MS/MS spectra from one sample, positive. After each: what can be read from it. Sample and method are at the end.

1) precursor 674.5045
117.0908:1.00 C6H13O2+
175.1325:0.41 C9H19O3+
115.0752:0.14 C6H11O2+
233.1743:0.13 C12H25O4+
99.0803:0.05 C6H11O+
447.3454:0.05
101.0959:0.04 C6H13O+
291.2153:0.03
97.0646:0.02
87.0439:0.01
158.1175:0.01
159.1376:0.01
157.1219:0.01
173.1173:0.01
Assignment: Likely PPG (11), CC(O)COC(C)COC(C)COC(C)COC(C)COC(C)COC(C)COC(C)COC(C)COC(C)COC(C)CO (C33H68O12, [M+NH4]+). Likely class: Organooxygen compounds. RT 572 s.
Possible structures for C33H68O12 [M+NH4]+ (probability): PPG (11), CC(O)COC(C)COC(C)COC(C)COC(C)COC(C)COC(C)COC(C)COC(C)COC(C)COC(C)CO: 0.71; not listed: 0.29

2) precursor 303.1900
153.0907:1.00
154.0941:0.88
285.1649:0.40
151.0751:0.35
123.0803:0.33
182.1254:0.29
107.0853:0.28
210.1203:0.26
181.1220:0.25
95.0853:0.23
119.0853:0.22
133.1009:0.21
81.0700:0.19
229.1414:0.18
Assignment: Fragments with one fitting formula: 133.1009 C10H13+, 123.0803 C8H11O+, 119.0853 C9H11+, 107.0853 C8H11+, 95.0853 C7H11+, 81.0700 C6H9+. RT 573 s.

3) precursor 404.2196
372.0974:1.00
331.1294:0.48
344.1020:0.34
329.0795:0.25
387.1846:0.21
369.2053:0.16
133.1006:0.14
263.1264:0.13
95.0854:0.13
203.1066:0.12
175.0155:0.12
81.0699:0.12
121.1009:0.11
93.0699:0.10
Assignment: Best ion formula, uncertain: C21H35KNO4+. This ion alone may not settle the call. RT 573 s.

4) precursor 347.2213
347.2207:1.00 C21H31O4+ precursor
329.1730:0.47
315.1951:0.43 C20H27O3+
107.0855:0.33 C8H11+
329.2105:0.33 C21H29O3+
109.1011:0.31 C8H13+
119.0854:0.30 C9H11+
159.1167:0.30 C12H15+
317.2095:0.27 C20H29O3+
93.0697:0.27 C7H9+
105.0697:0.26 C8H9+
161.0954:0.25 C11H13O+
95.0854:0.25 C7H11+
145.1009:0.25 C11H13+
Assignment: The ion is C21H31O4+. RT 574 s.

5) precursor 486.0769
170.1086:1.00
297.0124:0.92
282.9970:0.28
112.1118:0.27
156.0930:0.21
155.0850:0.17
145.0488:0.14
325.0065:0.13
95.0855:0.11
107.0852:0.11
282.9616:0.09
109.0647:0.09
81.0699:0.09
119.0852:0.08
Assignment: Neutral losses: C8H13NO5 to 282.9970. Fragments with one fitting formula: 155.0850 C12H11+, 119.0852 C9H11+, 112.1118 C7H14N+, 109.0647 C7H9O+, 107.0852 C8H11+, 95.0855 C7H11+, 81.0699 C6H9+. Candidate ion formulas, none certain: C21H16N3O11+ (score 0.23, explains 93%). RT 575 s.

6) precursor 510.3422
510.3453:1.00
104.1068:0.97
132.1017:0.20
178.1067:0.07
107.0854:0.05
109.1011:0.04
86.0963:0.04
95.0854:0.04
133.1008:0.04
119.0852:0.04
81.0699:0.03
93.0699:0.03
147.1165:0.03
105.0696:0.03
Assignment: Candidate ion formulas, none certain: C28H48NO7+ (score 0.83, explains 100%). Under C28H48NO7+: assigned ions: 178.1067 C7H16NO4+, 132.1017 C6H14NO2+, 109.1011 C8H13+, 107.0854 C8H11+, 104.1068 C5H14NO+, 86.0963 C5H12N+. RT 577 s.

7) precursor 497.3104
109.1011:1.00 C8H13+
95.0490:0.17 C6H7O+
107.0854:0.15 C8H11+
93.0698:0.14 C7H9+
155.0701:0.14 C8H11O3+
193.1582:0.12 C13H21O+
81.0699:0.12 C6H9+
109.0647:0.11 C7H9O+
151.1116:0.10 C10H15O+
159.1166:0.10 C12H15+
135.0802:0.10 C9H11O+
121.1011:0.10 C9H13+
123.1167:0.09 C9H15+
95.0853:0.09 C7H11+
Assignment: Ion C27H45O8+, likely [M+H]+ of C27H44O8; structure open. RT 578 s.

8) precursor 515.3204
109.1011:1.00 C8H13+
419.2043:0.54
107.0853:0.36 C8H11+
121.1008:0.31 C9H13+
81.0701:0.30 C6H9+
95.0853:0.28 C7H11+
95.0492:0.27 C6H7O+
93.0699:0.27 C7H9+
109.0649:0.25 C7H9O+
159.1171:0.19 C12H15+
175.1118:0.19 C12H15O+
133.1015:0.19 C10H13+
149.0962:0.19 C10H13O+
157.1014:0.19 C12H13+
Assignment: Best ion formula, uncertain: C27H47O9+. This ion alone may not settle the call. RT 579 s.

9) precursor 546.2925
285.2417:1.00 C17H33O3+
109.1013:0.44 C8H13+
95.0854:0.44 C7H11+
107.0856:0.35 C8H11+
81.0700:0.33 C6H9+
93.0698:0.29 C7H9+
85.0647:0.27 C5H9O+
119.0855:0.27 C9H11+
121.1010:0.26 C9H13+
145.1012:0.25 C11H13+
135.0801:0.24 C9H11O+
109.0647:0.24 C7H9O+
159.1169:0.24 C12H15+
95.0490:0.23 C6H7O+
Assignment: A weak lead: SQMG 14:0, C23H44O11S, [M+NH4]+. RT 579 s.

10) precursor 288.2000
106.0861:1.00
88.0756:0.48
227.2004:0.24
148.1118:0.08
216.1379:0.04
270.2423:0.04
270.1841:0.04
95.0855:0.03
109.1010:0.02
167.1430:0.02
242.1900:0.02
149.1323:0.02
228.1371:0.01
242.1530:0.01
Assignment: Fragments with one fitting formula: 106.0861 C4H12NO2+, 88.0756 C4H10NO+. Candidate ion formulas, none certain: C15H30NO2S+ (score 0.19, explains 74%). RT 579 s.

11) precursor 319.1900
123.1165:1.00 C9H15+
84.0443:0.74
125.0958:0.59 C8H13O+
122.1087:0.39
83.0491:0.34 C5H7O+
107.0853:0.29 C8H11+
170.1172:0.28
86.0599:0.26
140.1192:0.15
115.0387:0.14 C5H7O3+
83.0855:0.12 C6H11+
81.0699:0.12 C6H9+
112.0880:0.09
139.1114:0.08 C9H15O+
Assignment: The ion is C19H27O4+. A better scan would help confirm this. RT 581 s.

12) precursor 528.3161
215.1793:1.00 C16H23+
239.1791:0.69 C18H23+
173.1323:0.63 C13H17+
119.0854:0.59 C9H11+
257.1895:0.57 C18H25O+
145.1010:0.57 C11H13+
131.0854:0.57 C10H11+
133.1010:0.54 C10H13+
159.1167:0.53 C12H15+
121.1011:0.50 C9H13+
105.0698:0.47 C8H9+
93.0698:0.46 C7H9+
147.1166:0.42 C11H15+
82.0652:0.41
Assignment: Best ion formula, uncertain: C27H46NO9+. RT 584 s.

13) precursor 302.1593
113.0595:1.00 C6H9O2+
284.1644:0.85
88.0755:0.67 C4H10NO+
123.1167:0.67 C9H15+
284.2945:0.63
131.0702:0.60 C6H11O3+
95.0855:0.54 C7H11+
106.0862:0.47 C4H12NO2+
81.0698:0.43 C6H9+
85.0647:0.36 C5H9O+
228.1383:0.33
95.0489:0.30 C6H7O+
102.0914:0.26 C5H12NO+
285.1835:0.25
Assignment: Ion C14H24NO6+, likely [M+H]+ of C14H23NO6; structure open. Likely class: Fatty Acyls. This ion alone may not settle the call. RT 584 s.

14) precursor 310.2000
140.1068:1.00 C8H14NO+
265.1794:0.23 C16H25O3+
195.1377:0.15 C12H19O2+
158.1175:0.09 C8H16NO2+
275.1995:0.09
269.1740:0.07 C15H25O4+
95.0855:0.05 C7H11+
107.0852:0.04 C8H11+
109.1011:0.04 C8H13+
123.0804:0.04 C8H11O+
135.1167:0.04
141.0909:0.03
135.0804:0.03
293.2096:0.03
Assignment: Best ion formula, uncertain: C17H28NO4+. RT 586 s.

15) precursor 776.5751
117.0908:1.00 C6H13O2+
103.0752:0.87 C5H11O2+
161.1169:0.42 C8H17O3+
175.1328:0.32 C9H19O3+
115.0752:0.23 C6H11O2+
101.0596:0.15 C5H9O2+
219.1587:0.14 C11H23O4+
233.1748:0.11 C12H25O4+
184.0734:0.09
447.3460:0.08
101.0962:0.08 C6H13O+
99.0804:0.07 C6H11O+
118.0943:0.06
102.0548:0.06
Assignment: Ion C38H82NO14+, likely [M+NH4]+ of C38H78O14; structure open. RT 588 s.
Possible structures for C38H78O14 [M+NH4]+ (probability): CCOCC(O)COC(C)COC(C)COC(C)COC(C)COC(C)COC(C)COC(C)COC(C)COC(C)COC(C)COC(C)CO: 0.13; CC(O)COC(C)COC(C)COC(C)COC(C)COC(C)COC(C)COC(C)COC(C)COC(C)COC(C)COC(C)COCCO (in silico): 0.08; CC(CO)OCC(C)OCC(C)OCC(C)OCC(C)OCC(C)OCC(C)OCC(C)OCC(C)OCC(C)OCC(C)OCC(C)OCCO (in silico): 0.06; not listed: 0.73

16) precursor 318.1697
285.1716:1.00
256.1328:0.95 C16H18NO2+
258.1122:0.23 C15H16NO3+
284.1639:0.17
318.1729:0.17 C18H24NO4+ precursor
165.0544:0.14 C9H9O3+
270.2788:0.13
301.1799:0.12
259.1195:0.10 C15H17NO3+•
272.1275:0.08 C16H18NO3+
238.1221:0.08 C16H16NO+
283.1682:0.07
300.2007:0.06
95.0854:0.05 C7H11+
Assignment: The ion is C18H24NO4+. RT 588 s.

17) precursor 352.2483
311.1259:1.00
317.2102:0.99 C20H29O3+
335.2208:0.72 C20H31O4+
142.9385:0.40
285.1479:0.29
257.1534:0.27 C17H21O2+
303.1583:0.24
285.1842:0.24 C19H25O2+
275.1637:0.21 C17H23O3+
303.1948:0.20 C19H27O3+
299.1992:0.18 C20H27O2+
215.1433:0.18
95.0854:0.17 C7H11+
271.1689:0.15 C18H23O2+
Assignment: Ion C20H34NO4+, likely [M+NH4]+ of C20H30O4; structure open. RT 589 s.

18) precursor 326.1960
109.0646:1.00 C7H9O+
291.1953:0.99
165.0910:0.78 C10H13O2+
155.0701:0.66 C8H11O3+
135.0804:0.49 C9H11O+
207.1015:0.47 C12H15O3+
227.1631:0.46 C13H23O3+
127.1112:0.44 C8H15O+
107.0853:0.41 C8H11+
109.1011:0.39 C8H13+
309.2043:0.37
81.0700:0.36 C6H9+
199.1116:0.36 C14H15O+
119.0857:0.35 C9H11+
Assignment: Best ion formula, uncertain: C17H28NO5+. RT 589 s.

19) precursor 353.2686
295.1896:1.00 C17H27O4+
277.1793:0.96
259.1688:0.55
109.1011:0.41 C8H13+
335.2218:0.38
231.1741:0.27
85.1012:0.25 C6H13+
235.1689:0.24 C15H23O2+
213.1635:0.18
159.1166:0.17 C12H15+
175.1481:0.17 C13H19+
217.1586:0.16
177.1272:0.16 C12H17O+
121.1009:0.15 C9H13+
Assignment: Ion C21H37O4+, likely [M+H]+ of C21H36O4; structure open. A better scan would help confirm this. RT 590 s.

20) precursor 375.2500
313.2130:1.00 C19H30NaO2+
331.2239:0.78 C19H32NaO3+
375.2516:0.63 C21H36NaO4+ precursor
357.2036:0.24
95.0854:0.21 C7H11+
107.0854:0.19 C8H11+
273.1819:0.17 C16H26NaO2+
133.1011:0.17 C10H13+
109.1010:0.15 C8H13+
145.1012:0.14 C11H13+
81.0699:0.14 C6H9+
109.0649:0.12 C7H9O+
135.0798:0.12 C9H11O+
121.1009:0.11 C9H13+
Assignment: Ion C21H36NaO4+, likely [M+Na]+ of C21H36O4; structure open. This ion alone may not settle the call. RT 590 s.

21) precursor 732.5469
117.0908:1.00 C6H13O2+
175.1326:0.41 C9H19O3+
115.0752:0.17 C6H11O2+
233.1745:0.14 C12H25O4+
99.0803:0.06 C6H11O+
447.3467:0.05
101.0960:0.05 C6H13O+
291.2159:0.04
97.0647:0.03
87.0440:0.02
448.3454:0.02
157.1221:0.02
184.0733:0.02
159.1379:0.02
Assignment: Likely PPG (12), CC(O)COC(C)COC(C)COC(C)COC(C)COC(C)COC(C)COC(C)COC(C)COC(C)COC(C)COC(C)CO (C36H74O13, [M+NH4]+). Likely class: Organooxygen compounds. RT 590 s.
Possible structures for C36H74O13 [M+NH4]+ (probability): PPG (12), CC(O)COC(C)COC(C)COC(C)COC(C)COC(C)COC(C)COC(C)COC(C)COC(C)COC(C)COC(C)CO: 0.89; not listed: 0.11

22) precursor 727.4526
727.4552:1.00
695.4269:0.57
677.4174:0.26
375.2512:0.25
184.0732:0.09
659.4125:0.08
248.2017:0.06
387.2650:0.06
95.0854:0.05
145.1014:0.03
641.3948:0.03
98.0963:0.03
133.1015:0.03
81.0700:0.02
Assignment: Neutral losses: CH4O to 695.4269. Fragments with one fitting formula: 145.1014 C11H13+, 95.0854 C7H11+. Candidate ion formulas, none certain: C41H63N2O9+ (score 0.11, explains 92%). RT 592 s.

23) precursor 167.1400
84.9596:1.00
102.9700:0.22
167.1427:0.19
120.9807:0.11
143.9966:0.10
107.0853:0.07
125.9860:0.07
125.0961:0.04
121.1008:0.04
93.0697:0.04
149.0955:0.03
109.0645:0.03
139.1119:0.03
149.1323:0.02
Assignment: Best ion formula, uncertain: C11H19O+. Some main peaks are unassigned, so the spectrum may be mixed. RT 595 s.

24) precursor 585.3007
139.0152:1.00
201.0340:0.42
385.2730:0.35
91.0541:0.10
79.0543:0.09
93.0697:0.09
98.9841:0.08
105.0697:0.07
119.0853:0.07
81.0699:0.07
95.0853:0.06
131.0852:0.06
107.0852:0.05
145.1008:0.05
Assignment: Fragments with one fitting formula: 131.0852 C10H11+, 119.0853 C9H11+, 107.0852 C8H11+, 105.0697 C8H9+, 95.0853 C7H11+, 93.0697 C7H9+, 91.0541 C7H7+, 81.0699 C6H9+, 79.0543 C6H7+. Candidate ion formulas, none certain: C26H50O12P+ (score 0.28, explains 100%); C31H46NaO9+ (score 0.11, explains 100%). RT 595 s.

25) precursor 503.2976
81.0699:1.00 C6H9+
109.1009:1.00 C8H13+
95.0855:0.98 C7H11+
121.1008:0.97 C9H13+
107.0852:0.88 C8H11+
293.1703:0.84
119.0854:0.79 C9H11+
109.0646:0.76 C7H9O+
159.1167:0.71 C12H15+
133.1012:0.69 C10H13+
135.0802:0.68 C9H11O+
93.0699:0.66 C7H9+
145.1009:0.66 C11H13+
95.0491:0.62 C6H7O+
Assignment: Ion C27H44NaO7+, likely [M+Na]+ of C27H44O7; structure open. RT 596 s.

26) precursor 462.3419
104.1068:1.00 C5H14NO+
462.3417:1.00 C24H48NO7+ precursor
132.1017:0.20 C6H14NO2+
86.0964:0.03
109.1011:0.03
95.0854:0.03
107.0852:0.02
81.0700:0.02
121.1010:0.02
119.0858:0.02
147.1163:0.02
133.1014:0.02
93.0696:0.02
145.1011:0.01
Assignment: [M+H]+ of C24H47NO7; a weak lead is LDGCC 14:0, CCCCCCCCCCCCCC(=O)OCC(O)COC(OCC[N+](C)(C)C)C(=O)[O-] or something close to it. RT 596 s.
Possible structures for C24H47NO7 [M+H]+ (probability): LDGCC 14:0, CCCCCCCCCCCCCC(=O)OCC(O)COC(OCC[N+](C)(C)C)C(=O)[O-]: 0.44; not listed: 0.56

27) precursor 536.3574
104.1068:1.00 C5H14NO+
536.3585:0.75 C30H50NO7+ precursor
132.1016:0.19 C6H14NO2+
107.0854:0.08 C8H11+
119.0855:0.07 C9H11+
85.0647:0.07 C5H9O+
81.0699:0.06 C6H9+
131.0853:0.05 C10H11+
109.1011:0.05 C8H13+
109.0648:0.05 C7H9O+
121.1009:0.05 C9H13+
105.0697:0.05 C8H9+
95.0489:0.04
93.0697:0.04
Assignment: Likely LDGCC 20:5, CCC=CCC=CCC=CCC=CCC=CCCCC(=O)OCC(O)COC(OCC[N+](C)(C)C)C(=O)[O-] or a close isomer (C30H49NO7, [M+H]+). RT 597 s.
Possible structures for C30H49NO7 [M+H]+ (probability): LDGCC 20:5, CCC=CCC=CCC=CCC=CCC=CCCCC(=O)OCC(O)COC(OCC[N+](C)(C)C)C(=O)[O-]: 0.23; not listed: 0.77

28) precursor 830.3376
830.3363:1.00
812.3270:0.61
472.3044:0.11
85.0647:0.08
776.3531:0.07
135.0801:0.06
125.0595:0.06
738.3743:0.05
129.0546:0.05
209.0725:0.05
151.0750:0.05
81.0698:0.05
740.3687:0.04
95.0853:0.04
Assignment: Neutral losses: H2O to 812.3270. Fragments with one fitting formula: 135.0801 C9H11O+, 129.0546 C6H9O3+, 125.0595 C7H9O2+, 95.0853 C7H11+, 85.0647 C5H9O+, 81.0698 C6H9+. RT 598 s.

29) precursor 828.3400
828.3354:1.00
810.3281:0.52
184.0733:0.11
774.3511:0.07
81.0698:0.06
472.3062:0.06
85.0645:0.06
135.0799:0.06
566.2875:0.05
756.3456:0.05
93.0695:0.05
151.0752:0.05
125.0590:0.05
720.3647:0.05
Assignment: Neutral losses: H2O to 810.3281. Fragments with one fitting formula: 93.0695 C7H9+, 81.0698 C6H9+. RT 599 s.
